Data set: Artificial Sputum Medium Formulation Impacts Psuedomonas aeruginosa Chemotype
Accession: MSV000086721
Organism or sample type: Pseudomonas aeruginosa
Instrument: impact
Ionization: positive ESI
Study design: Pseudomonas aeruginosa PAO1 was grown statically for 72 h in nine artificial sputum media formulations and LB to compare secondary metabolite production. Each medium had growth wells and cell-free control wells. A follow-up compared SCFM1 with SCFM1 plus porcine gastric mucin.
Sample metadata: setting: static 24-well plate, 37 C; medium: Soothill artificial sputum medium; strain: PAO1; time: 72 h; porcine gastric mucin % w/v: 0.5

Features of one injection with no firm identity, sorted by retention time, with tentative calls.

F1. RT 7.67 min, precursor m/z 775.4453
578.5251:16 577.5231:14 401.2151:62 400.2212:186 399.2171:999 374.1473:11 314.1829:33 313.1806:196 264.2030:10 263.1973:27 185.0751:17 184.0725:104[C9H12O4+•] 159.0081:198 109.0242:11 104.0710:13
ID: Best ion formula, uncertain: C38H72NaO10S2+. This ion alone may not settle the call.

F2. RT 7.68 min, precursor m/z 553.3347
553.3341:999[C28H50NaO9+ (precursor)] 551.2999:73 482.3093:51 408.2813:113 407.2785:411[C24H39O5+ (C4H11NaO4 lost)] 357.1863:273[C16H30NaO7+ (C12H20O2 lost)] 273.2056:53[C15H29O4+] 261.1686:59 260.1638:287 244.1688:197 242.1557:63 237.1101:80 212.1337:80 211.1295:368[C10H20NaO3+] 184.0704:72 169.0459:54[C6H10NaO4+] 133.0856:139[C6H13O3+] 89.0592:51[C4H9O2+]
ID: C28H50NaO9+; most likely C28H50O9 as [M+Na]+. No structure assigned. Likely class: Fatty Acyls. This scan alone may not settle the call.
Candidates for C28H50O9 [M+Na]+, with the chance of each: CCCCCCC=CCC(CC(=O)OC(CCCCCCC)CC(=O)O)OC1OC(C)C(O)C(O)C1O 11% | CCCCCCCC=CC(CC(=O)O)OC(=O)CC(CCCCCCC)OC1OC(C)C(O)C(O)C1O (in silico) 10% | none of these 79%

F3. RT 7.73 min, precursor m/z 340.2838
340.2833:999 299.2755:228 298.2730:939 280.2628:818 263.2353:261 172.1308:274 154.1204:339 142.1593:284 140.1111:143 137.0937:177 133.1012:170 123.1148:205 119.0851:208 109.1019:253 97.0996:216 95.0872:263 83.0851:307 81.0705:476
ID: Neutral losses: C2H2O to 298.2730, C2H4O2 to 280.2628. Ranked ion formulas (unconfirmed): C20H38NO3+, score 0.69. If right, neutral C20H37NO3, [M+H]+. Assuming C20H38NO3+: fragments: 298.2730 C18H36NO2+, 280.2628 C18H34NO+, 263.2353 C18H31O+, 142.1593 C9H20N+, 133.1012 C10H13+, 119.0851 C9H11+, 83.0851 C6H11+, 81.0705 C6H9+. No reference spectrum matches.

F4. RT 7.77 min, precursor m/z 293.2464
173.1308:112 163.1120:146[C11H15O+ (C8H18O lost)] 159.1181:184 149.1340:124 137.1335:87 135.1177:207 133.1003:85[C10H13+ (C9H20O2 lost)] 131.0859:188[C10H11+ (C9H22O2 lost)] 123.1169:208[C9H15+ (C10H18O2 lost)] 121.1022:204 109.1012:410[C8H13+ (C11H20O2 lost)] 107.0862:165[C8H11+ (C11H22O2 lost)] 95.0854:999[C7H11+ (C12H22O2 lost)] 93.0696:219[C7H9+] 91.0544:116[C7H7+] 81.0713:575 79.0531:100[C6H7+] 67.0550:334[C5H7+]
ID: A weak lead: FA 18:3 methyl ester, C19H32O2, [M+H]+.

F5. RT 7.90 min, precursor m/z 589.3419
589.3425:802[C31H49N4O5S+ (precursor)] 435.1894:78 434.1931:79 433.1906:866 418.2935:158[C25H40NO4+ (C6H9N3OS lost)] 311.1115:134 310.1101:999[C15H20NO4S+] 279.0912:68 260.1984:137 249.1674:132 248.1628:904[C15H22NO2+] 216.1363:78 214.1216:81[C14H16NO+] 204.0442:121 188.0932:140[C11H12N2O+•] 186.0333:457 141.1264:90[C9H17O+] 124.0875:319[C6H10N3+]
ID: C31H49N4O5S+; most likely C31H48N4O5S as [M+H]+. No structure assigned.

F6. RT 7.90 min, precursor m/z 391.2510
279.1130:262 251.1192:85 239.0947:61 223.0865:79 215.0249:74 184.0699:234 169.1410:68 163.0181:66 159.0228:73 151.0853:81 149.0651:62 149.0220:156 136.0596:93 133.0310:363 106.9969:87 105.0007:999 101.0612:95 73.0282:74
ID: Low-mass fragments fit 73.0282 C3H5O2+. Formula: undetermined. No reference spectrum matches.

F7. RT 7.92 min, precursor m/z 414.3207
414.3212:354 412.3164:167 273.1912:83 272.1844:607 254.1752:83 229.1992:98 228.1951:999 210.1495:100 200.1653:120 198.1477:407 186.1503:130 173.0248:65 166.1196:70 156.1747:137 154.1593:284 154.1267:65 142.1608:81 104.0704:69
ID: Ranked ion formulas (unconfirmed): C23H44NO5+, score 0.56. If right, neutral C23H43NO5, [M+H]+. Assuming C23H44NO5+: fragments: 272.1844 C14H26NO4+, 254.1752 C14H24NO3+, 228.1951 C13H26NO2+, 210.1495 C12H20NO2+, 198.1477 C11H20NO2+, 156.1747 C10H22N+, 154.1593 C10H20N+, 104.0704 C4H10NO2+. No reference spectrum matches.

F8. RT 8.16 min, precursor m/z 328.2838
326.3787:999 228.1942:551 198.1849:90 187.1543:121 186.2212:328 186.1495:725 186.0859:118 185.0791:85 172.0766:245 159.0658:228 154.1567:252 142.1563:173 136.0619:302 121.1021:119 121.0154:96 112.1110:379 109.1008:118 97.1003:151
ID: Ion formula C19H38NO3+; adduct and structure open.

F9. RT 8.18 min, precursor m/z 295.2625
245.2253:385[C18H29+ (CH6O2 lost)] 161.1334:283 151.1110:260[C10H15O+ (C9H20O lost)] 147.1166:268[C11H15+ (C8H20O2 lost)] 135.1143:285 133.1019:418 121.1031:339 119.0848:452[C9H11+ (C10H24O2 lost)] 109.1013:549[C8H13+ (C11H22O2 lost)] 107.0846:487[C8H11+ (C11H24O2 lost)] 105.0681:334 97.1021:516 95.0856:999[C7H11+] 93.0695:373[C7H9+] 91.0553:403 83.0864:429 81.0703:714[C6H9+] 79.0550:311[C6H7+]
ID: C19H35O2+; most likely C19H34O2 as [M+H]+. No structure assigned.

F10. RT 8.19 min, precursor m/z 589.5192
589.5182:999[C38H69O4+ (precursor)] 558.4996:85 557.4933:265[C37H65O3+ (CH4O lost)] 477.3959:80 447.4196:64[C30H55O2+ (C8H14O2 lost)] 445.4016:59[C30H53O2+ (C8H16O2 lost)] 445.3707:70 433.4076:84 321.2789:108[C21H37O2+] 307.2628:108[C20H35O2+] 272.2003:69 177.1301:58 165.1640:76[C12H21+] 159.1176:60 123.1191:66 109.1019:78[C8H13+] 95.0858:91[C7H11+] 81.0706:71[C6H9+]
ID: Best ion formula, uncertain: C38H69O4+. This scan alone may not settle the call.

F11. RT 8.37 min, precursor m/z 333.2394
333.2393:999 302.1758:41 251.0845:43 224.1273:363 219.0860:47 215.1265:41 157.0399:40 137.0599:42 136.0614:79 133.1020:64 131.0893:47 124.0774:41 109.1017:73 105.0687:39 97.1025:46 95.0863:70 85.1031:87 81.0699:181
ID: Ion formula C19H34NaO3+; adduct and structure open. This ion alone may not settle the call.

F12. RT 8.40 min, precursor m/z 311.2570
251.2363:149[C17H31O+ (C2H4O2 lost)] 184.1398:95 183.1373:999[C11H19O2+ (C8H16O lost)] 169.1574:403[C11H21O+ (C8H14O2 lost)] 141.1270:151[C9H17O+ (C10H18O2 lost)] 135.1160:123[C10H15+ (C9H20O3 lost)] 125.0962:123[C8H13O+ (C11H22O2 lost)] 123.1165:86[C9H15+ (C10H20O3 lost)] 121.1004:199[C9H13+ (C10H22O3 lost)] 109.1012:187[C8H13+] 97.1012:70[C7H13+] 95.0861:286[C7H11+] 93.0698:107[C7H9+] 83.0857:71[C6H11+] 81.0704:193[C6H9+] 79.0546:110[C6H7+] 71.0856:90[C5H11+] 67.0550:101[C5H7+]
ID: C19H35O3+; most likely C19H34O3 as [M+H]+. No structure assigned.

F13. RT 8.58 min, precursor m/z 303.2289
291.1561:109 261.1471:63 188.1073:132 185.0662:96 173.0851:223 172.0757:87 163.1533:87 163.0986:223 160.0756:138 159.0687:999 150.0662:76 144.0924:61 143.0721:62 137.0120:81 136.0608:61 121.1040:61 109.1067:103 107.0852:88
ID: Ion formula C18H32NaO2+; adduct and structure open. This ion alone may not settle the call. Some main peaks are unassigned, so the spectrum may be mixed.

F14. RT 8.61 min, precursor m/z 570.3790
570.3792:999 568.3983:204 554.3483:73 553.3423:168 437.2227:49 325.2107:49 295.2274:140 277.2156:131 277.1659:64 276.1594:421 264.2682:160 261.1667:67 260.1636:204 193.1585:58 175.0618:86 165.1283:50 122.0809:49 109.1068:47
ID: Low-mass fragments fit 122.0809 C4H12NO3+. Formula: undetermined. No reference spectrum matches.

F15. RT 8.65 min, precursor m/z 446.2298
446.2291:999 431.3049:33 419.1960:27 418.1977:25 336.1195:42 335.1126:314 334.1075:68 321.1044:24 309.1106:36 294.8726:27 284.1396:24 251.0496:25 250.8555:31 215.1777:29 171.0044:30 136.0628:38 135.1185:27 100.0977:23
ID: Formula: undetermined. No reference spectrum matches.

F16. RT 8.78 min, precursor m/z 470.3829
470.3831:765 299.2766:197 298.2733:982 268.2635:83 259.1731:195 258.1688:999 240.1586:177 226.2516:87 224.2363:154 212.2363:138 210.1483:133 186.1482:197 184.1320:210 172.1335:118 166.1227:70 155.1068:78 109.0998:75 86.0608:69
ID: Ranked ion formulas (unconfirmed): C27H52NO5+, score 0.77. Assuming C27H52NO5+: fragment formulas: 298.2733 C18H36NO2+, 268.2635 C17H34NO+, 258.1688 C13H24NO4+, 240.1586 C13H22NO3+, 226.2516 C15H32N+, 224.2363 C15H30N+, 212.2363 C14H30N+, 210.1483 C12H20NO2+, 186.1482 C10H20NO2+, 184.1320 C10H18NO2+, 172.1335 C9H18NO2+, 166.1227 C10H16NO+, 155.1068 C9H15O2+, 86.0608 C4H8NO+. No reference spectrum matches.

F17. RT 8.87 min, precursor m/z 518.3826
518.3828:284 516.3757:68 502.3753:64 501.3791:373 500.3737:999[C31H50NO4+ (H2O lost)] 483.3679:63 482.3651:139 472.3769:73[C30H50NO3+ (CH2O2 lost)] 471.3661:58 470.3592:151[C30H48NO3+ (CH4O2 lost)] 452.3519:302[C30H46NO2+ (CH6O3 lost)] 434.3376:53 242.1543:62[C16H20NO+] 210.1103:48 186.0753:52[C8H12NO4+] 137.0652:96 136.0614:703 104.0694:44[C4H10NO2+]
ID: Best ion formula, uncertain: C31H52NO5+. This scan alone may not settle the call.

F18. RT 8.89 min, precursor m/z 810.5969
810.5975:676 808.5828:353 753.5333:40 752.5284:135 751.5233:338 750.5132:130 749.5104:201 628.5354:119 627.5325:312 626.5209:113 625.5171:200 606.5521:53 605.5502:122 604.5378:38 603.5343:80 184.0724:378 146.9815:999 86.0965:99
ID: Ion formula C46H85NO8P+; adduct and structure open. This scan alone may not settle the call.

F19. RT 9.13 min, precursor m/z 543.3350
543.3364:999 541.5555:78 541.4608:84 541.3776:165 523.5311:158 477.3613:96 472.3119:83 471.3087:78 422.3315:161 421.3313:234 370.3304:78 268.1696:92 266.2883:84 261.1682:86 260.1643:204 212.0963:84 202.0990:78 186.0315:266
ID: Formula: undetermined. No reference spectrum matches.

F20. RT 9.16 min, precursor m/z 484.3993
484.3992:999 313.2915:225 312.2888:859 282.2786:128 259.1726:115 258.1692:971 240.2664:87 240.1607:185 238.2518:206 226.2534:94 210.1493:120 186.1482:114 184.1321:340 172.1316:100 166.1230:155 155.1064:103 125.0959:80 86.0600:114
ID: Ranked ion formulas (unconfirmed): C28H54NO5+, score 0.60. Assuming C28H54NO5+: fragments: 312.2888 C19H38NO2+, 282.2786 C18H36NO+, 258.1692 C13H24NO4+, 238.2518 C16H32N+, 226.2534 C15H32N+, 210.1493 C12H20NO2+, 186.1482 C10H20NO2+, 184.1321 C10H18NO2+, 166.1230 C10H16NO+, 155.1064 C9H15O2+, 125.0959 C8H13O+, 86.0600 C4H8NO+. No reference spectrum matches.

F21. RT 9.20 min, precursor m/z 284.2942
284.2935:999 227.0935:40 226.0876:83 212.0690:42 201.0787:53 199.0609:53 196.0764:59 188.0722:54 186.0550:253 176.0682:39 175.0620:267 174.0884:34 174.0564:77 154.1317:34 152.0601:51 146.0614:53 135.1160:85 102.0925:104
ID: Best ion formula, uncertain: C18H38NO+.

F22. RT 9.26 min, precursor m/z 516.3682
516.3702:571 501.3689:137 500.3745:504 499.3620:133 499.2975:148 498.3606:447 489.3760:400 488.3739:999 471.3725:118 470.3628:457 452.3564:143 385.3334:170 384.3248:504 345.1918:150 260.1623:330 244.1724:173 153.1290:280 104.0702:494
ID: Neutral losses: CO to 488.3739, CH2O2 to 470.3628, C5H8O4 to 384.3248. Ranked ion formulas (unconfirmed): C31H50NO5+, score 0.89. Assuming C31H50NO5+: main product ions: 488.3739 C30H50NO4+, 470.3628 C30H48NO3+, 384.3248 C26H42NO+, 260.1623 C16H22NO2+, 104.0702 C4H10NO2+. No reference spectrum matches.

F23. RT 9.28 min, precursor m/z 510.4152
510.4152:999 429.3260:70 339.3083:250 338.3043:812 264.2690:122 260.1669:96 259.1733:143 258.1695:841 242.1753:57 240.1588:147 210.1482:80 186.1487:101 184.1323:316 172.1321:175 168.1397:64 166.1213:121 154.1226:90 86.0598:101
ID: Low-mass fragments fit 154.1226 C9H16NO+, 86.0598 C4H8NO+. Ranked ion formulas (unconfirmed): C30H56NO5+, score 0.48. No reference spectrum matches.

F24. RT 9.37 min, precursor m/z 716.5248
714.5240:54 714.4637:36 578.5178:49 577.5220:259 576.5067:322 575.5034:999[C37H67O4+ (C2H8NO4P lost)] 573.4902:37 280.2619:38 265.2548:40 260.1619:52 237.2233:43 219.2107:37 184.0719:366[C5H15NO4P+] 149.1302:46 135.1193:67 121.1005:49[C9H13+] 109.1016:45[C8H13+] 95.0860:74[C7H11+]
ID: Best ion formula, uncertain: C39H75NO8P+. Likely class: Glycerophospholipids. This scan alone may not settle the call.

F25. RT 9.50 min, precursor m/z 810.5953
810.5955:767[C46H85NO8P+ (precursor)] 808.5821:433 753.5335:53 752.5292:159[C43H77O8P+•] 751.5214:348[C43H76O8P+ (C3H9N lost)] 750.5104:134 749.5087:263 628.5358:117 627.5297:316[C41H71O4+ (C5H14NO4P lost)] 626.5193:110 625.5154:262 606.5532:53 605.5494:132[C39H73O4+] 604.5347:40 603.5365:106[C39H71O4+] 184.0720:805[C5H15NO4P+] 146.9811:999 86.0963:123[C5H12N+]
ID: Best ion formula, uncertain: C46H85NO8P+. Likely class: Glycerophospholipids. This scan alone may not settle the call.
